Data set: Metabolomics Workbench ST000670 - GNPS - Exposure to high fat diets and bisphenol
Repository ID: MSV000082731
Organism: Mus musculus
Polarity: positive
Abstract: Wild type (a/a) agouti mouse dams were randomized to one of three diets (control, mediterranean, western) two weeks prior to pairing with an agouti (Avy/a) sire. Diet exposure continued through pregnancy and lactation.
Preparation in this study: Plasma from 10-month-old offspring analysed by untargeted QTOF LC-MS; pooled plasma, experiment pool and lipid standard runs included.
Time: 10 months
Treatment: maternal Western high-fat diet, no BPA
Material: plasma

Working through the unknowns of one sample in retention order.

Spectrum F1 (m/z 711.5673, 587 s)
147.115 ... 17 | 161.132 ... 18 | 175.147 ... 17 | 233.225 ... 19 | 243.210 ... 15
259.245 ... 14 | 273.257 ... 17 | 303.234 ... 37 (C20H31O2+) | 343.223 ... 58 (C20H32NaO3+) | 367.334 ... 158
369.352 ... 564 (C27H45+) | 385.346 ... 81 | 478.388 ... 67 | 671.578 ... 30 | 689.586 ... 25
706.613 ... 309 | 709.299 ... 15 | 711.569 ... 1000 (C47H76NaO3+ precursor)
Annotation: Probably CE 20:4;O, C47H76O3, as [M+Na]+.

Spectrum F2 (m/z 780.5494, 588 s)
146.981 ... 24 | 184.072 ... 26 | 343.225 ... 87 | 367.336 ... 46 (C27H43+) | 369.350 ... 158
385.346 ... 28 | 478.396 ... 29 | 575.501 ... 27 | 597.482 ... 74 | 706.613 ... 130
711.568 ... 963 | 721.476 ... 103 (C39H71NaO8P+) | 745.626 ... 82 | 780.551 ... 1000 (C42H80NNaO8P+ precursor)
Annotation: Ion formula probably C42H80NNaO8P+.

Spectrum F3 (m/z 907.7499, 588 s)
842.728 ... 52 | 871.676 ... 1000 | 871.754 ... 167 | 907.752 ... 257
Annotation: Ion formula probably C57H99N2O6+. This ion alone may not settle the call. Much of the strong signal is not assigned to this ion.

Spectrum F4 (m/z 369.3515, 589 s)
95.090 ... 55 | 97.102 ... 48 (C7H13+) | 121.105 ... 79 | 123.113 ... 80 | 133.098 ... 74
135.117 ... 112 (C10H15+) | 147.116 ... 114 (C11H15+) | 149.135 ... 37 | 159.119 ... 48 | 161.132 ... 146 (C12H17+)
163.148 ... 39 (C12H19+) | 175.147 ... 90 (C13H19+) | 201.163 ... 43 (C15H21+) | 203.187 ... 43 | 207.213 ... 65
219.208 ... 61 | 324.325 ... 54 | 369.353 ... 1000 (C27H45+ precursor)
Annotation: Ion formula C27H45+; adduct and structure open. A better scan would help confirm this.

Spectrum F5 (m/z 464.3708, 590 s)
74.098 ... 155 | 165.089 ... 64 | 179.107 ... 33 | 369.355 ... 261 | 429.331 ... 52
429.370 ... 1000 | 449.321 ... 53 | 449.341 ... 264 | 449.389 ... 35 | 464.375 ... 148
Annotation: Ion formula probably C28H50NO4+. A better scan would help confirm this. Much of the strong signal is not assigned to this ion.

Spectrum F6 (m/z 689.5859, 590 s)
219.131 ... 37 | 233.150 ... 39 | 243.207 ... 56 | 257.227 ... 51 (C19H29+) | 287.274 ... 68 (C21H35+)
303.230 ... 39 (C20H31O2+) | 305.247 ... 44 (C20H33O2+) | 321.241 ... 150 (C20H33O3+) | 369.349 ... 320 (C27H45+) | 429.245 ... 61
429.371 ... 227 (C29H49O2+) | 449.283 ... 69 | 449.329 ... 53 | 449.346 ... 67 | 464.377 ... 109
503.311 ... 38 | 504.311 ... 38 | 689.585 ... 1000 (C47H77O3+ precursor)
Annotation: A weak lead: CE 20:4;O, C47H76O3, [M+H]+.

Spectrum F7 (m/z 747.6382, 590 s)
59.062 ... 280 | 88.121 ... 11 | 184.068 ... 8 | 184.074 ... 18 | 429.373 ... 25
616.180 ... 15 | 687.400 ... 16 | 689.478 ... 32 | 689.513 ... 24 | 689.537 ... 31
689.555 ... 16 | 689.588 ... 404 (C40H82O6P+) | 747.635 ... 1000 (C42H88N2O6P+ precursor)
Annotation: A weak lead: SM 37:0;O2, C42H87N2O6P, [M+H]+.

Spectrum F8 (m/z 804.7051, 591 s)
413.266 ... 52 (C26H37O4+) | 414.269 ... 48 | 467.409 ... 329 (C29H55O4+) | 493.424 ... 439 (C31H57O4+) | 495.441 ... 149 (C31H59O4+)
505.423 ... 21 | 507.439 ... 40 | 521.455 ... 291 (C33H61O4+) | 523.473 ... 50 (C33H63O4+) | 549.487 ... 199 (C35H65O4+)
577.516 ... 313 (C37H69O4+) | 621.481 ... 31 | 745.478 ... 30 | 747.636 ... 97 | 764.255 ... 22
766.566 ... 42 | 766.691 ... 1000 (C47H92NO6+) | 804.708 ... 256 (C50H94NO6+ precursor)
Annotation: Ion formula probably C50H94NO6+. Class: Glycerolipids.
